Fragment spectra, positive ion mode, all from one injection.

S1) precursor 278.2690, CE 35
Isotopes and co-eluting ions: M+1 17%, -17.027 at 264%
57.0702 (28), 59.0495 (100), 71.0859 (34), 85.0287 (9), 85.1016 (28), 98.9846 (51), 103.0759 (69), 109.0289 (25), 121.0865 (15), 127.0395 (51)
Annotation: Tentatively 1-[2-(2-methoxyethoxy)ethoxy]decane, CCCCCCCCCCOCCOCCOC or a related isomer (C15H32O3, [M+NH4]+). (p = 0.63). Observed at 6.5 min.
Assigned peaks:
m/z 121.0865 C5H13O3+
m/z 103.0759 C5H11O2+
m/z 85.1016 C6H13+
m/z 71.0859 C5H11+
m/z 59.0495 C3H7O+
m/z 57.0702 C4H9+
Structure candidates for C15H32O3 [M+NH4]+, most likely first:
1-[2-(2-methoxyethoxy)ethoxy]decane, CCCCCCCCCCOCCOCCOC 63%
other 37%

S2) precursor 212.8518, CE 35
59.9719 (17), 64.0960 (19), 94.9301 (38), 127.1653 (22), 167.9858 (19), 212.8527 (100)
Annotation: Reads as inorganic or metal-containing ion. (p = 0.65). Observed at 6.6 min.

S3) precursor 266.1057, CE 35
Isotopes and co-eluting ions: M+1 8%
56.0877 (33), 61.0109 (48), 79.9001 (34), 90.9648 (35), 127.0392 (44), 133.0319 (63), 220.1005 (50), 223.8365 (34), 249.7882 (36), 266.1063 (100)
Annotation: C10H20NO5S+; most likely C10H19NO5S as [M+H]+. No structure assigned. A better scan would help confirm this. (p = 0.90). Observed at 6.6 min.
Assigned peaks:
m/z 266.1063 C10H20NO5S+ (precursor)
m/z 220.1005 C9H18NO3S+
m/z 133.0319 C5H9O2S+
m/z 127.0392 C6H7O3+
m/z 61.0109 C2H5S+

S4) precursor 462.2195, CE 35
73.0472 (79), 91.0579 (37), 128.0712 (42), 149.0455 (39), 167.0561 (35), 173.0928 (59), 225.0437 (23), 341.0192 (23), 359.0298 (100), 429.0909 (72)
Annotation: Reads as siloxane background ion. (p = 0.95) The spectrum may be mixed. Observed at 6.5 min.

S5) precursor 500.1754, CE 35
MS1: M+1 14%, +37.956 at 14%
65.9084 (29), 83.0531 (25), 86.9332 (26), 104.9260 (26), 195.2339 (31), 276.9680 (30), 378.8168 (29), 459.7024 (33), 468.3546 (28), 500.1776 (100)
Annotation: The ion is C18H31KN5O9+. Another ion of the same compound would help confirm this. Some main peaks are unassigned, so the spectrum may be mixed. Observed at 6.6 min.

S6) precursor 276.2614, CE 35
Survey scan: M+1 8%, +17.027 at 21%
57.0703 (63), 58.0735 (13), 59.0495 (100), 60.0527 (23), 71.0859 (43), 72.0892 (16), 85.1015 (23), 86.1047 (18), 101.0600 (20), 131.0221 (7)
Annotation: C16H35O3+; most likely C16H34O3 as [M+H]+. No structure assigned. What was isolated is the M+1 isotope of that ion. (p = 0.92). Observed at 6.5 min.

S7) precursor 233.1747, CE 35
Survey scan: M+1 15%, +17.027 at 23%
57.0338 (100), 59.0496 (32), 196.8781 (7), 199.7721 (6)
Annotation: Tentative composition C12H25O4+. (p = 0.86). Observed at 6.5 min.
Assigned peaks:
m/z 59.0496 C3H7O+
m/z 57.0338 C3H5O+

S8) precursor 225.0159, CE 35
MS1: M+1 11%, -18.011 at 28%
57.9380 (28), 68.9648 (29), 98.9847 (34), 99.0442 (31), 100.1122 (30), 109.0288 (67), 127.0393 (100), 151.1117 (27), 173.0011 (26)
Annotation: Tentative composition C6H10O7P+. (p = 0.76). Observed at 6.6 min.
Assigned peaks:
m/z 127.0393 C6H7O3+
m/z 109.0288 C6H5O2+
m/z 99.0442 C5H7O2+
m/z 98.9847 H4O4P+
Structure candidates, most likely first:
C=CCOCC1(O)OP2(=O)OC1(O)O2 as [M+H]+ 18%
O=CC1C(=O)OCC1COP(=O)(O)O as [M+H]+ 5%
Glucose 6-phosphate, O=CC(O)C(O)C(O)C(O)COP(=O)(O)O as [M+H-2H2O]+ 5%
O=C1C=CC(C(O)COP(=O)(O)O)O1 as [M+H]+ 4%
other 68%

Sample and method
Source: Vibrio cholerae
Instrument: Thermo Fusion Orbitrap
Strain: N16961 background
Method: hilic pos
Material: bacterial cells
Run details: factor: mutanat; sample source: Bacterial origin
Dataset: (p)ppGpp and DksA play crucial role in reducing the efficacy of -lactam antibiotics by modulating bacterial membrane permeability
